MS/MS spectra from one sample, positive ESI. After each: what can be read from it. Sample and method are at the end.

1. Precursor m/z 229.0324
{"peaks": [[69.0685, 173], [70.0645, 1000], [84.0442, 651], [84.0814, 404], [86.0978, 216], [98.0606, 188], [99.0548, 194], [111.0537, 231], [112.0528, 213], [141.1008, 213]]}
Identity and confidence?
No confident formula. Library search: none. RT = 1.7 min

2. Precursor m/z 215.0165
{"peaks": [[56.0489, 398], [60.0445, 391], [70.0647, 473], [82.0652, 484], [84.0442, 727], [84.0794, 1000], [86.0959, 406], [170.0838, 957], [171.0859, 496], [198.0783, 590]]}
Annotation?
No confident formula. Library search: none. RT = 1.7 min

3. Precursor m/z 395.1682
{"peaks": [[72.0798, 168], [84.0441, 309, "C4H6NO+"], [109.0400, 229, "C5H5N2O+"], [110.0722, 961, "C5H8N3+"], [111.0545, 179], [129.1035, 190], [132.1025, 159, "C6H14NO2+"], [176.0828, 205, "C9H10N3O+"], [221.1040, 1000, "C10H13N4O2+"], [249.0987, 706, "C11H13N4O3+"]]}
Annotation?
Tentative composition C16H23N6O6+. RT = 1.7 min

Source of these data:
Organism: Pseudomonas aeruginosa
Acquired on: timsTOF Pro
Time: grown to OD600 about 2
Method: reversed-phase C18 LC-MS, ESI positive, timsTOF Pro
Medium: LB medium
Extract: methanol
Strain: isolate F2059
Material: bacterial cell pellet
Dataset: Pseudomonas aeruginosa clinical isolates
Tags: Pseudomonas aeruginosa
